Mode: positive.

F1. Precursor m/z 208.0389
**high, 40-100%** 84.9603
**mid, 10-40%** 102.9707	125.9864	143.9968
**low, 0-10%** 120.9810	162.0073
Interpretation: Reads as calcium adduct ion (CaC7H10N3O2+). (p = 0.80). tR 1.5 min.

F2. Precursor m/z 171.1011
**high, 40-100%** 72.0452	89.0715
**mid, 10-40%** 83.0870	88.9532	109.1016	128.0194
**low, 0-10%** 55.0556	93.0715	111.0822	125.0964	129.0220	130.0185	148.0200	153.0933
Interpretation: Best ion formula, uncertain: C9H15O3+. Another ion of the same compound would help confirm this. Much of the strong signal is not assigned to this ion. tR 1.5 min.

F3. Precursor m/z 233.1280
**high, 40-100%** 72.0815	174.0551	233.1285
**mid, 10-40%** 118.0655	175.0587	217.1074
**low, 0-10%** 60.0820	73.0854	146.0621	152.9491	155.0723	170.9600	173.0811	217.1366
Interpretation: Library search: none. Formula candidates: C13H17N2O2+ (score 0.76, explains 61%). If right, neutral C13H16N2O2, [M+H]+. Assuming C13H17N2O2+: main product ions: 174.0551 C10H8NO2+, 146.0621 C9H8NO+, 118.0655 C8H8N+, 72.0815 C4H10N+, 60.0820 C3H10N+. Losses from the precursor: C3H9N to 174.0551. tR 1.6 min.

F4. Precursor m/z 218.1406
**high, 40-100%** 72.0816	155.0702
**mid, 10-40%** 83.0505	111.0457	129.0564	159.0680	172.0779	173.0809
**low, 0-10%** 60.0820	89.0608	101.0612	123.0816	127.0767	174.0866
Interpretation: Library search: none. Formula candidates: C10H20NO4+ (score 0.31, explains 78%). Losses from the precursor: C3H9N to 159.0680. Fragments with one fitting formula: 83.0505 C5H7O+, 72.0816 C4H10N+, 60.0820 C3H10N+. tR 1.6 min.

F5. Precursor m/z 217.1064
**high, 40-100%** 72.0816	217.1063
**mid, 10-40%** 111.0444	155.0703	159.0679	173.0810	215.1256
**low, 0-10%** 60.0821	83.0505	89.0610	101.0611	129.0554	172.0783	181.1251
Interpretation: Ion formula C10H17O5+; adduct and structure open. This scan alone may not settle the call. Much of the strong signal is not assigned to this ion. tR 1.6 min.

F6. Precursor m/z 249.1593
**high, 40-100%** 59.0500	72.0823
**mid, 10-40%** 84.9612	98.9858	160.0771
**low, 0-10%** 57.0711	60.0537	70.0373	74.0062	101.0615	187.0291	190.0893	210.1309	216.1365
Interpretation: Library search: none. Formula: undetermined. Fragments with one fitting formula: 101.0615 C5H9O2+, 72.0823 C4H10N+, 59.0500 C3H7O+, 57.0711 C4H9+. tR 1.7 min.

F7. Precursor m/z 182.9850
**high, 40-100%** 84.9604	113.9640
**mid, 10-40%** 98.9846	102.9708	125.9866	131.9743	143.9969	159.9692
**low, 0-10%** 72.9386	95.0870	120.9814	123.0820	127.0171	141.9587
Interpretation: Reads as inorganic or metal-containing ion. This scan alone may not settle the call. (p = 0.76). tR 1.7 min.

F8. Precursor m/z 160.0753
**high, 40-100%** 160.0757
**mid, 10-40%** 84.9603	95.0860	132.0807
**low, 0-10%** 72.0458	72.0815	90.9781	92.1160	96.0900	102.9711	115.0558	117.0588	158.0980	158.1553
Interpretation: Best ion formula, uncertain: C10H10NO+. Possibly formed in the source. tR 1.8 min.

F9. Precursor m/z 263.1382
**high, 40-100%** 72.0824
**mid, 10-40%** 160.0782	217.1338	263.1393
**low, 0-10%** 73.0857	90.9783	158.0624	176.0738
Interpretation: Best ion formula, uncertain: C17H20NaO+. Another ion of the same compound would help confirm this. Much of the strong signal is not assigned to this ion. tR 1.8 min.

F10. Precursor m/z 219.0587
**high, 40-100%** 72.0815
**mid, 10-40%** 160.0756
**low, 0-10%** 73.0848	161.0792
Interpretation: Best ion formula, uncertain: C11H11N2OS+. tR 1.8 min.

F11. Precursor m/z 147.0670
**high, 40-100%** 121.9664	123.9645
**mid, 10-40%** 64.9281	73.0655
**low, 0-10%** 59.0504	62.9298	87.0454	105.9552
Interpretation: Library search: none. Formula: undetermined. Fragments with one fitting formula: 87.0454 C4H7O2+, 59.0504 C3H7O+. tR 1.8 min.

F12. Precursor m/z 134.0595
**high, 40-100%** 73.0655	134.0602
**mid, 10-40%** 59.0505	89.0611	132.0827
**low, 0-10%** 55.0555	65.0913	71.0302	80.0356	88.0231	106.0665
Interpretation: Best ion formula, uncertain: C8H8NO+. The call may need more than this one scan. tR 1.8 min.

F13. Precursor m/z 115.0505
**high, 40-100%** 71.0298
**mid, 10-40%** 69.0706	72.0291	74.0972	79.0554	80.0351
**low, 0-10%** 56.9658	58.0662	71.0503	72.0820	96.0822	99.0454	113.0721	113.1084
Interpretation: Best ion formula, uncertain: C4H7N2O2+. tR 1.8 min.

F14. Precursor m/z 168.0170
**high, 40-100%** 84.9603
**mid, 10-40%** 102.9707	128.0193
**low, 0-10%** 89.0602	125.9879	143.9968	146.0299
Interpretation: Reads as inorganic or metal-containing ion. (p = 0.80). tR 1.8 min.

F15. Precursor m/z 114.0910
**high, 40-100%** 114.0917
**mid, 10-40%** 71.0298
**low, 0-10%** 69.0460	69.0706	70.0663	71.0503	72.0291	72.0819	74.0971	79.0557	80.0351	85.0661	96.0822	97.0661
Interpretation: C6H12NO+; most likely C6H11NO as [M+H]+. No structure assigned. tR 1.9 min.

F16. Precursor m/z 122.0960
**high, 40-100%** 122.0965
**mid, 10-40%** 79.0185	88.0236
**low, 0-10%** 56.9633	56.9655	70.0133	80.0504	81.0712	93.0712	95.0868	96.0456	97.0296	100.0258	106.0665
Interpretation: Ion formula C8H12N+; adduct and structure open. tR 1.9 min.

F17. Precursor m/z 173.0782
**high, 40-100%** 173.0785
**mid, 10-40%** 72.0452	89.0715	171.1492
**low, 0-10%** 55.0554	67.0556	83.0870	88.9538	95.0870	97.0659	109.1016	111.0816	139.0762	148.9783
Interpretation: Best ion formula, uncertain: C6H14NaO4+. The call may need more than this one scan. tR 2.1 min.

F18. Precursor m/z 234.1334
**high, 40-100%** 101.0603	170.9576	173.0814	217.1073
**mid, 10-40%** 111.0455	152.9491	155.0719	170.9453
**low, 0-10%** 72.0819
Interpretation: [M+NH4]+ of C10H16O5; best candidate, uncertain: Lactone G (AA-DEG), O=C1CCCCC(=O)OCCOCCO1. (p = 0.63). tR 2.5 min.
Annotated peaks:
217.1073: C10H17O5+ loss of NH3
173.0814: C8H13O4+ loss of C2H7NO
155.0719: C8H11O3+ loss of C2H9NO2
111.0455: C6H7O2+
101.0603: C5H9O2+
Ranked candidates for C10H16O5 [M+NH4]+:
Lactone G (AA-DEG), O=C1CCCCC(=O)OCCOCCO1 (0.63)
none of these (0.37)

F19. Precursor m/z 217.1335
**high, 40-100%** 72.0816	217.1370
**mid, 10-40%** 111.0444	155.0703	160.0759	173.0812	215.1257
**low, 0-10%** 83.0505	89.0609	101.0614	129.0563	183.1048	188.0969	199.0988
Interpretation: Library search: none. Formula: undetermined. Fragments with one fitting formula: 83.0505 C5H7O+, 72.0816 C4H10N+. tR 2.5 min.

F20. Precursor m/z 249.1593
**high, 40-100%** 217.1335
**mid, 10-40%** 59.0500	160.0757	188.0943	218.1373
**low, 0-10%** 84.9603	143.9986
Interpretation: C14H21N2O2+; most likely C14H20N2O2 as [M+H]+. No structure assigned. (p = 0.79). tR 2.5 min.
Annotated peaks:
217.1335: C13H17N2O+ loss of CH4O
160.0757: C10H10NO+ loss of C4H11NO
59.0500: C3H7O+

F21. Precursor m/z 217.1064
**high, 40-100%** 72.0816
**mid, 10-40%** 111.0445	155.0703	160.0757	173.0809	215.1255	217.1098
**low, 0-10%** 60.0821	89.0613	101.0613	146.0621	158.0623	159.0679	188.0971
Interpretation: Ion formula C10H17O5+; adduct and structure open. This scan alone may not settle the call. Much of the strong signal is not assigned to this ion. tR 2.5 min.

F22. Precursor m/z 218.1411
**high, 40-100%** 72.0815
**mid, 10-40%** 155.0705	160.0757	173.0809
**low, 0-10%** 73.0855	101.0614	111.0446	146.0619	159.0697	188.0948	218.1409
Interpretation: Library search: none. Formula: undetermined. Fragments with one fitting formula: 72.0815 C4H10N+. tR 2.5 min.

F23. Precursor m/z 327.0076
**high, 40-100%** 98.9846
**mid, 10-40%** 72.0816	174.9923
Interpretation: Best ion formula, uncertain: C9H19Cl3O4P+. (p = 0.80). tR 2.5 min.
Ranked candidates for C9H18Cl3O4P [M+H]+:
Tris(2-chloropropyl) phosphate, CC(Cl)COP(=O)(OCC(C)Cl)OCC(C)Cl (0.38)
Tris(1-chloro-2-propyl)phosphate, CC(CCl)OP(=O)(OC(C)CCl)OC(C)CCl (0.17)
bis(1-chloropropan-2-yl) 2-chloropropyl phosphate, CC(Cl)COP(=O)(OC(C)CCl)OC(C)CCl (0.06)
1-chloropropan-2-yl bis(2-chloropropyl) phosphate, CC(Cl)COP(=O)(OCC(C)Cl)OC(C)CCl (0.04)
Tris(3-chloropropyl) phosphate, O=P(OCCCCl)(OCCCCl)OCCCCl (0.04)
none of these (0.31)

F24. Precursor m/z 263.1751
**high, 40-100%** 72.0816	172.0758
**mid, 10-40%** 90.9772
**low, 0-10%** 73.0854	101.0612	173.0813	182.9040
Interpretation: C15H23N2O2+; most likely C15H22N2O2 as [M+H]+. No structure assigned. (p = 0.78). tR 2.6 min.
Annotated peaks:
72.0816: C4H10N+
Ranked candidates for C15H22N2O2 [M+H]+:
Mepindolol, Cc1cc2c(OCC(O)CNC(C)C)cccc2[nH]1 (0.27)
Alprenoxime, C=CCc1ccccc1OCC(CNC(C)C)=NO (0.04)
none of these (0.69)

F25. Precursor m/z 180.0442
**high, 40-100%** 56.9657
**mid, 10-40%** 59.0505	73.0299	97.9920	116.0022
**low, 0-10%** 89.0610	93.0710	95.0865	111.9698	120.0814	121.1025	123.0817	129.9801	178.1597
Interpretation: Reads as calcium adduct ion (CaC6H10N3O+). (p = 0.62). tR 2.7 min.

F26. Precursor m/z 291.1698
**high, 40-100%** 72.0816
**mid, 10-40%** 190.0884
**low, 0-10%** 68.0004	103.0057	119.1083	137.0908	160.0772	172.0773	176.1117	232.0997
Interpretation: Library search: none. Formula candidates: C16H23N2O3+ (score 0.81, explains 83%). If right, neutral C16H22N2O3, [M+H]+. Assuming C16H23N2O3+: main product ions: 232.0997 C13H14NO3+, 190.0884 C11H12NO2+, 172.0773 C11H10NO+, 160.0772 C10H10NO+, 72.0816 C4H10N+. tR 3.0 min.

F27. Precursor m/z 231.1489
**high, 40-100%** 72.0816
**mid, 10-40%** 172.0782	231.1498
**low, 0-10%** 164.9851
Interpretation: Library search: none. Formula candidates: C14H19N2O+ (score 0.66, explains 45%). If right, neutral C14H18N2O, [M+H]+. Fragments with one fitting formula: 72.0816 C4H10N+. tR 3.2 min.

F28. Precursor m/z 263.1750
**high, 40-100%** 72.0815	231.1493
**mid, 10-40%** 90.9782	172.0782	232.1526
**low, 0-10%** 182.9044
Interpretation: C15H23N2O2+; most likely C15H22N2O2 as [M+H]+. No structure assigned. (p = 0.78). tR 3.2 min.
Annotated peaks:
231.1493: C14H19N2O+ loss of CH4O
72.0815: C4H10N+
Ranked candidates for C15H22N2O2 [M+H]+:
Mepindolol, Cc1cc2c(OCC(O)CNC(C)C)cccc2[nH]1 (0.28)
Alprenoxime, C=CCc1ccccc1OCC(CNC(C)C)=NO (0.04)
none of these (0.68)

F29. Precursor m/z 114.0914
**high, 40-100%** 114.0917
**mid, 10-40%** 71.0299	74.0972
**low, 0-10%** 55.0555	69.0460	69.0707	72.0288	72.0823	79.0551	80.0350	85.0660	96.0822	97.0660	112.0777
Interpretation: C6H12NO+; most likely C6H11NO as [M+H]+. No structure assigned. (p = 0.98). tR 3.2 min.
Annotated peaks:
114.0917: C6H12NO+ (precursor)
97.0660: C6H9O+ loss of NH3
96.0822: C6H10N+ loss of H2O
85.0660: C5H9O+ loss of CH3N
79.0551: C6H7+ loss of H2O + NH3
72.0823: C4H10N+ loss of C2H2O
69.0707: C5H9+ loss of CH3NO
55.0555: C4H7+ loss of C2H5NO
Ranked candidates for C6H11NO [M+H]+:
Caprolactam, OC1=NCCCCC1 (0.39)
azepan-4-one, O=C1CCCNCC1 (0.03)
2-Acetylpyrrolidine, CC(=O)C1CCCN1 (0.03)
none of these (0.55)

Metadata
Organism listed for the study: Law enforcement seizures, Powder
Study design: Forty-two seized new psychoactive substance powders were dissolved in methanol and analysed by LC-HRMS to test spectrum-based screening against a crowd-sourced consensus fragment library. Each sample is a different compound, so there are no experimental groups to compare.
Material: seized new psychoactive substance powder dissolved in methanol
Extract: methanol
Dataset: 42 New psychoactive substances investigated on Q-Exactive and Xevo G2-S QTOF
